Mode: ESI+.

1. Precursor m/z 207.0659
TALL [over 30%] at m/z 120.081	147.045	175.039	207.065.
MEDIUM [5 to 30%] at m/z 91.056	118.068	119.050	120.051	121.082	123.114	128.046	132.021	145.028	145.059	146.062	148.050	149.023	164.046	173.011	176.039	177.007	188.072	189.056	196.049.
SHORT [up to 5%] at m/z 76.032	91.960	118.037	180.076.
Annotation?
Neutral losses: CH4O to 175.039, C2H4O2 to 147.045. Retention 1.9 min.

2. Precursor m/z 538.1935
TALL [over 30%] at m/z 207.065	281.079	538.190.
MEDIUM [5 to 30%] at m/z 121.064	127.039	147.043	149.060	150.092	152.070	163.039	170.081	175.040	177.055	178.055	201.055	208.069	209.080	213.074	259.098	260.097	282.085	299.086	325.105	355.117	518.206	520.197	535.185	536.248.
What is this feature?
Ion formula C25H32NO12+; adduct and structure open. A better scan would help confirm this. Retention 2.1 min.

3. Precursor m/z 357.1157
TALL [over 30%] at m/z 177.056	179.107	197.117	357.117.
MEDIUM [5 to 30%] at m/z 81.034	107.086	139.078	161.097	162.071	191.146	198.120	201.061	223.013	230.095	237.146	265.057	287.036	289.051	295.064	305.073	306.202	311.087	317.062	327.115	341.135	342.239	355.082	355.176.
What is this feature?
C14H22NaO9+; most likely C14H22O9 as [M+Na]+. No structure assigned. A better scan would help confirm this. Retention 1.8 min.
Fragment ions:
  m/z 357.117 C14H22NaO9+ precursor
  m/z 201.061 C5H13O8+
  m/z 197.117 C11H17O3+
  m/z 179.107 C11H15O2+
  m/z 161.097 C11H13O+
  m/z 107.086 C8H11+
  m/z 81.034 C5H5O+

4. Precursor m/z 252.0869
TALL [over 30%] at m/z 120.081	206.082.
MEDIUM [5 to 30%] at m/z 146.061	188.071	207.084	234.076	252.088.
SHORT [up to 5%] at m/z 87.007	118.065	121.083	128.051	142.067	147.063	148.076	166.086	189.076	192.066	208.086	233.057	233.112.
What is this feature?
[M+H]+ of C12H13NO5, probably n-carboxyacetyl-d-phenylalanine, O=C(O)CC(=O)NC(Cc1ccccc1)C(=O)O. Likely class: Carboxylic acids and derivatives. Retention 1.9 min.
Possible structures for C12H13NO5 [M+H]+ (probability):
  n-carboxyacetyl-d-phenylalanine, O=C(O)CC(=O)NC(Cc1ccccc1)C(=O)O (0.74)
  something else (0.26)
Fragment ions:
  m/z 252.088 C12H14NO5+ precursor
  m/z 234.076 C12H12NO4+ (loss of H2O)
  m/z 206.082 C11H12NO3+ (loss of CH2O2)
  m/z 188.071 C11H10NO2+ (loss of CH2O2 + H2O)
  m/z 146.061 C9H8NO+
  m/z 120.081 C8H10N+ phenylalanine immonium

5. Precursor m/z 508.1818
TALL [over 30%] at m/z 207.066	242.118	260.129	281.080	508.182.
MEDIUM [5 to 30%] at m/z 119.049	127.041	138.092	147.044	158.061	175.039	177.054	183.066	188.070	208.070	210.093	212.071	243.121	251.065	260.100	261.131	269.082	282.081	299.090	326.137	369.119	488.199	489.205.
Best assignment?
Best ion formula, uncertain: C24H30NO11+. Retention 2.1 min.
Fragment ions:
  m/z 508.182 C24H30NO11+ precursor
  m/z 369.119 C17H21O9+
  m/z 281.080 C17H13O4+
  m/z 242.118 C15H16NO2+
  m/z 212.071 C13H10NO2+
  m/z 207.066 C11H11O4+
  m/z 188.070 C11H10NO2+
  m/z 183.066 C9H11O4+
  m/z 177.054 C10H9O3+
  m/z 175.039 C10H7O3+
  m/z 158.061 C10H8NO+
  m/z 147.044 C9H7O2+
  m/z 138.092 C8H12NO+
  m/z 119.049 C8H7O+

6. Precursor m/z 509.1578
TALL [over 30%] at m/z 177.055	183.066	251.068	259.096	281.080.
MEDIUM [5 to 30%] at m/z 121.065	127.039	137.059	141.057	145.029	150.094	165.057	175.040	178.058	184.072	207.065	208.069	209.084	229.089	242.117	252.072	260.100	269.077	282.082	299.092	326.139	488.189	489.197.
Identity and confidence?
By mass alone: 127.039 C6H7O3+, 121.065 C8H9O+. Retention 2.0 min.

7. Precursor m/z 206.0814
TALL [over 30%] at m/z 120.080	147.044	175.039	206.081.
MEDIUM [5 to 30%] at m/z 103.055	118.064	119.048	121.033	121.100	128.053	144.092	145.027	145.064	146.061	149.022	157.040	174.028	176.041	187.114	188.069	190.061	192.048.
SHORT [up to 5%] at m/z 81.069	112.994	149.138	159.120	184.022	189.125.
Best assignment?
Ion formula C11H12NO3+; adduct and structure open. A better scan would help confirm this. Retention 1.9 min.
Fragment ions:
  m/z 206.081 C11H12NO3+ precursor
  m/z 175.039 C10H7O3+ (loss of CH5N)
  m/z 147.044 C9H7O2+ (loss of C2H5NO)
  m/z 145.064 C10H9O+ (loss of CH3NO2)
  m/z 120.080 C8H10N+ (loss of C3H2O3)
  m/z 118.064 C8H8N+ (loss of C3H4O3)
  m/z 103.055 C8H7+

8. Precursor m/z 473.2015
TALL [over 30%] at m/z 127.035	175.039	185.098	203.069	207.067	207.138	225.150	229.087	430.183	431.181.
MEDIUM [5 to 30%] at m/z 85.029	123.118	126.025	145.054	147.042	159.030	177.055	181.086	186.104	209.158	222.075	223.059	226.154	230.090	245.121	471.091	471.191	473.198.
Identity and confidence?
Ion formula C22H33O11+; adduct and structure open. A better scan would help confirm this. Retention 2.1 min.

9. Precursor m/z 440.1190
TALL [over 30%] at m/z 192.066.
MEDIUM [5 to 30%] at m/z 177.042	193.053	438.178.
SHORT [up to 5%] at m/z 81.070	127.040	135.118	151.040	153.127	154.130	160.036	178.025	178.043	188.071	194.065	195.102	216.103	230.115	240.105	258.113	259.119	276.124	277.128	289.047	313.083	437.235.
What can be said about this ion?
C19H22NO11+; most likely C19H21NO11 as [M+H]+. No structure assigned. Likely class: Organooxygen compounds. Retention 1.9 min.
Fragment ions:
  m/z 276.124 C15H18NO4+
  m/z 258.113 C15H16NO3+
  m/z 193.053 C13H7NO+•
  m/z 192.066 C10H10NO3+
  m/z 177.042 C9H7NO3+•

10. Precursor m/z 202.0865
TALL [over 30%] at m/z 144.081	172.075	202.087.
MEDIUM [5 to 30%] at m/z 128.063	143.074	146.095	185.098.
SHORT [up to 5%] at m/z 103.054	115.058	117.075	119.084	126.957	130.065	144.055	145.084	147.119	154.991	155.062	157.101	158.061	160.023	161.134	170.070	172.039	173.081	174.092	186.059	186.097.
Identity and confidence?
Best ion formula, uncertain: C12H12NO2+. A better scan would help confirm this. Retention 1.9 min.
Fragment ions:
  m/z 202.087 C12H12NO2+ precursor
  m/z 174.092 C11H12NO+ (loss of CO)
  m/z 172.075 C11H10NO+ (loss of CH2O)
  m/z 172.039 C10H6NO2+ (loss of C2H6)
  m/z 158.061 C10H8NO+ (loss of C2H4O)
  m/z 144.081 C10H10N+ (loss of C2H2O2)
  m/z 130.065 C9H8N+ (loss of C3H4O2)
  m/z 128.063 C10H8+•
  m/z 103.054 C8H7+ (loss of C4H5NO2)

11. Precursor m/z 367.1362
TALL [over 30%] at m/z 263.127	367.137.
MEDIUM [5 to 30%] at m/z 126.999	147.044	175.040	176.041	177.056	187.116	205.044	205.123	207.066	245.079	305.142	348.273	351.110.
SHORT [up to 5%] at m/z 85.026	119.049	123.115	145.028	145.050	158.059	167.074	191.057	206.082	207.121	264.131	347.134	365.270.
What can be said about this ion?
Best ion formula, uncertain: C16H24NaO8+. A better scan would help confirm this. Retention 1.8 min.

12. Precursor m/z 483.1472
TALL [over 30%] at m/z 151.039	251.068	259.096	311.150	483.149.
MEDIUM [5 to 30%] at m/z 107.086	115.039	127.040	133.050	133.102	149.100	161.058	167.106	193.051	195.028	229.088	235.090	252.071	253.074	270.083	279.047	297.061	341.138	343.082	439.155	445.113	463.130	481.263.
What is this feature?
By mass alone: 127.040 C6H7O3+, 115.039 C5H7O3+, 107.086 C8H11+. Retention 2.0 min.

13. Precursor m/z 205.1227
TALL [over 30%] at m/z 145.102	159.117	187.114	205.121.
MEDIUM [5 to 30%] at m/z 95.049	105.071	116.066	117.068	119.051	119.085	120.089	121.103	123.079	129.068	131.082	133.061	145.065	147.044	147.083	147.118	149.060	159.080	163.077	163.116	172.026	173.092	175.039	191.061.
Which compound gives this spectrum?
Ion formula C13H17O2+; adduct and structure open. A better scan would help confirm this. Retention 1.8 min.
Fragment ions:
  m/z 205.121 C13H17O2+ precursor
  m/z 159.117 C12H15+ (loss of CH2O2)
  m/z 159.080 C11H11O+ (loss of C2H6O)
  m/z 149.060 C9H9O2+ (loss of C4H8)
  m/z 147.118 C11H15+ (loss of C2H2O2)
  m/z 147.044 C9H7O2+ (loss of C4H10)
  m/z 145.102 C11H13+ (loss of C2H4O2)
  m/z 145.065 C10H9O+ (loss of C3H8O)
  m/z 119.085 C9H11+ (loss of C4H6O2)
  m/z 105.071 C8H9+
  m/z 95.049 C6H7O+

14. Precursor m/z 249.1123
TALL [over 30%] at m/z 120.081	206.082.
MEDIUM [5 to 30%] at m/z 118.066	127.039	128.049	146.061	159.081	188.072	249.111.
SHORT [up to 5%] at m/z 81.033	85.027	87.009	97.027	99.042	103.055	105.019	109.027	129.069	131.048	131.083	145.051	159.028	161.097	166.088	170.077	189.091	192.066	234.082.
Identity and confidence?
By mass alone: 128.049 C9H6N+, 127.039 C6H7O3+, 120.081 C8H10N+, 118.066 C8H8N+. Often a marker: 120.081 (phenylalanine immonium); isomers are possible. Retention 2.0 min.

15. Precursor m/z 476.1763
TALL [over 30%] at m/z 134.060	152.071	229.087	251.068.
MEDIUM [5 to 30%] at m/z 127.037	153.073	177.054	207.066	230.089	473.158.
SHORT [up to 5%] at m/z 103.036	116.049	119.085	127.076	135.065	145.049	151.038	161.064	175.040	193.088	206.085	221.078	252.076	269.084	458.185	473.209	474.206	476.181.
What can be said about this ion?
Tentatively NC(=O)C(OC1OC(COC2OC(CO)C(O)C(O)C2O)C(O)C(O)C1O)c1ccccc1 or a related isomer (C20H29NO12, [M+H]+). A better scan would help confirm this. Retention 1.9 min.
Possible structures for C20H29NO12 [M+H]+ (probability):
  NC(=O)C(OC1OC(COC2OC(CO)C(O)C(O)C2O)C(O)C(O)C1O)c1ccccc1 (0.28)
  something else (0.72)
Fragment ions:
  m/z 476.181 C20H30NO12+ precursor
  m/z 207.066 C11H11O4+
  m/z 177.054 C10H9O3+
  m/z 152.071 C8H10NO2+
  m/z 134.060 C8H8NO+
  m/z 119.085 C9H11+

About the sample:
Source: Citrus sinensis
Mass spectrometer: maXis 4G
Preparation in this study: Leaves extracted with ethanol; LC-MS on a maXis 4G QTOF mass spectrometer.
Extract: ethanol
Material: leaf
Method: maXis 4G LC-MS
Project: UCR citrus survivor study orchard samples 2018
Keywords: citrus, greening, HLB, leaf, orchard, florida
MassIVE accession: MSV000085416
